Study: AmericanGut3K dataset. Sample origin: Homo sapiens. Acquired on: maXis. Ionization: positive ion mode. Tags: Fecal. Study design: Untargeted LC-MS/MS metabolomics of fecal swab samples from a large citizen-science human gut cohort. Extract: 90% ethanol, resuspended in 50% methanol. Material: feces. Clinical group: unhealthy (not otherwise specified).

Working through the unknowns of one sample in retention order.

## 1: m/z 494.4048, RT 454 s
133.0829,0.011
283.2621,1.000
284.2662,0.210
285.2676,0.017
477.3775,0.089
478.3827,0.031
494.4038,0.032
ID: Composition C26H56NO7+; not identified further. Some main peaks are unassigned, so the spectrum may be mixed.

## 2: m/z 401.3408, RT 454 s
95.0909,0.025
111.1154,0.042 "C8H15+"
125.1287,0.049
137.0587,1.000 "C8H9O2+"
138.0619,0.036
139.1458,0.023
163.0739,0.107 "C10H11O2+"
177.0891,0.345
178.0938,0.054
191.1060,0.103 "C12H15O2+"
205.1228,0.024
207.1362,0.023
277.2204,0.023
401.3396,0.106 "C27H45O2+ (precursor)"
ID: Ion C27H45O2+, likely [M+H]+ of C27H44O2; structure open. A better scan would help confirm this. (p = 0.76).
Structure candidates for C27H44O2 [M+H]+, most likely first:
0.11 2,8-dimethyl-2-(4,8,12-trimethyltridecyl)chromen-6-ol, Cc1cc(O)cc2c1OC(C)(CCCC(C)CCCC(C)CCCC(C)C)C=C2
0.10 CC(=CCCC(C)CCCC1(C)CCc2cc(O)cc(C)c2O1)CCCC(C)C
0.07 CC(=CCCC1(C)CCc2cc(O)cc(C)c2O1)CCCC(C)CCCC(C)C
0.04 CC(C)=CCCC(C)CCCC(C)CCCC1(C)CCc2cc(O)cc(C)c2O1
0.68 not listed

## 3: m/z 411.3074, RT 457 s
149.0951,0.117 "C10H13O+"
150.0994,0.010
411.3079,1.000 "C22H44NaO5+ (precursor)"
ID: Ion C22H44NaO5+, likely [M+Na]+ of C22H44O5; structure open. Likely class: Fatty Acyls. Another ion of the same compound would help confirm this. (p = 0.89)

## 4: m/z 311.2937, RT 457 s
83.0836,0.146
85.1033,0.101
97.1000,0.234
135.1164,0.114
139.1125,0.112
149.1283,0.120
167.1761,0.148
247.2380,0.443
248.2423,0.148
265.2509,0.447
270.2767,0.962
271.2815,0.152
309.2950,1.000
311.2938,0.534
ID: Composition C20H39O2+; not identified further. Some main peaks are unassigned, so the spectrum may be mixed.

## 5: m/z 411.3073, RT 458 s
121.1007,0.011 "C9H13+"
123.1166,0.005
149.0955,0.214 "C10H13O+"
150.1013,0.006
409.2665,0.006
409.2891,0.006
411.3080,1.000 "C22H44NaO5+ (precursor)"
ID: Ion C22H44NaO5+, likely [M+Na]+ of C22H44O5; structure open. Likely class: Fatty Acyls. Another ion of the same compound would help confirm this. (p = 0.88)

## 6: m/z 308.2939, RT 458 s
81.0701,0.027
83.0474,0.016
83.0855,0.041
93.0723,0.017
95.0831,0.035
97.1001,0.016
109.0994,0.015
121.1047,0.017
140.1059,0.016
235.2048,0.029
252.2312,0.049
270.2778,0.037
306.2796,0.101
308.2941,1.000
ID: Ion formula probably C20H38NO+.

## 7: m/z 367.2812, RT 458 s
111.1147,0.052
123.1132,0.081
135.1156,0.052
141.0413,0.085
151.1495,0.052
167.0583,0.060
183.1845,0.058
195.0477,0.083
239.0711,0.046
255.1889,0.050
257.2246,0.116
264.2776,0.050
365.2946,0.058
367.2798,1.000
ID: Ion formula probably C20H40NaO4+.

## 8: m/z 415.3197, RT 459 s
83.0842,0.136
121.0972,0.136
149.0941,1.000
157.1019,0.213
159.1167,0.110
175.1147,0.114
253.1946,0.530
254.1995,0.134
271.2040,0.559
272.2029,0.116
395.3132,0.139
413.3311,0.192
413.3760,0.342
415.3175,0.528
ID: Composition C27H43O3+; not identified further. Some main peaks are unassigned, so the spectrum may be mixed.

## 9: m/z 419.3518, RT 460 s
137.0576,0.841
161.1320,0.119 "C12H17+"
163.0765,0.080
173.1314,0.118 "C13H17+"
177.0895,1.000 "C11H13O2+"
191.1059,0.391 "C12H15O2+"
192.1051,0.110
255.2071,0.177
273.2250,0.270
400.3321,0.172 "C27H44O2+•"
401.3358,0.163
402.3487,0.119 "C27H46O2+•"
417.3408,0.127
419.3473,0.246
ID: Ion C27H47O3+, likely [M+H]+ of C27H46O3; structure open. A better scan would help confirm this. (p = 0.75).
Structure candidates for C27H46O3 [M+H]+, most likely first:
0.16 Cc1cc(O)cc2c1OC(C)(CCCC(C)CCCC(C)CCCC(C)CO)CC2
0.84 not listed

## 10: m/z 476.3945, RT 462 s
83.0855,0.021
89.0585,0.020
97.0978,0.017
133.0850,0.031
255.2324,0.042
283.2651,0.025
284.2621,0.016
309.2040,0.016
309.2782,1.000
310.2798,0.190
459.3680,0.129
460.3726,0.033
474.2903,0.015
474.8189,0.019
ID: Composition C26H54NO6+; not identified further. Some main peaks are unassigned, so the spectrum may be mixed.

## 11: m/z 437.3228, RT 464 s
89.0576,0.009
98.9835,0.102
116.9965,0.007
145.1053,0.007
164.0853,0.009
165.0900,0.011 "C10H13O2+"
169.0872,0.007
183.0908,0.008
187.1215,0.009
219.1707,0.008 "C13H24NaO+"
312.2878,0.007
376.1600,0.008
434.5154,0.007
437.3224,1.000 "C24H46NaO5+ (precursor)"
ID: Ion formula probably C24H46NaO5+. Another ion of the same compound would help confirm this. (p = 0.67)

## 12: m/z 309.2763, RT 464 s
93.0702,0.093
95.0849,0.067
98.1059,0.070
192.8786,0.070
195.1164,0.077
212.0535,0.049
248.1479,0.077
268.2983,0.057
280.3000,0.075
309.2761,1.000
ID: Composition C20H37O2+; not identified further. A better scan would help confirm this.

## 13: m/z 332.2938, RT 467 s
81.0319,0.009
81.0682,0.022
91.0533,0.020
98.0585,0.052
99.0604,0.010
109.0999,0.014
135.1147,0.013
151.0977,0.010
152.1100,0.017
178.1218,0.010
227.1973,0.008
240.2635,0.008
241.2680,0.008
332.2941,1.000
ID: Ion formula probably C22H38NO+.

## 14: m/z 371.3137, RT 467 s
85.0973,0.094
89.0607,0.132
97.0656,0.077
109.0998,0.077 "C8H13+"
135.1163,0.108 "C10H15+"
143.1085,0.091
151.1474,0.102 "C11H19+"
161.1329,0.135
209.1914,0.080
247.2390,0.211
265.2511,1.000 "C18H33O+ loss of C4H10O3"
266.2531,0.240
283.2608,0.415 "C18H35O2+ loss of C4H8O2"
369.3518,0.294
ID: Ion formula probably C22H43O4+. (p = 0.83)

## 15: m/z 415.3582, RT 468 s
83.0848,0.014
123.0802,0.026
151.0744,1.000 "C9H11O2+"
152.0777,0.106
163.1118,0.018
165.0910,0.025
177.0892,0.047 "C11H13O2+"
191.1054,0.230 "C12H15O2+"
192.1105,0.037
205.1195,0.054
309.2784,0.035
415.3541,0.041 "C28H47O2+ (precursor)"
ID: Ion C28H47O2+, likely [M+H]+ of C28H46O2; structure open. Likely class: Prenol lipids. (p = 0.70).
Structure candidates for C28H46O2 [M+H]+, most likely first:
0.28 CC(C)=CCCC(C)CCCC(C)CCCC1(C)CCc2cc(O)c(C)c(C)c2O1
0.13 CC(C)=CCCC(C)CCCC(C)CCCC1(C)CCc2c(C)c(O)cc(C)c2O1
0.59 not listed
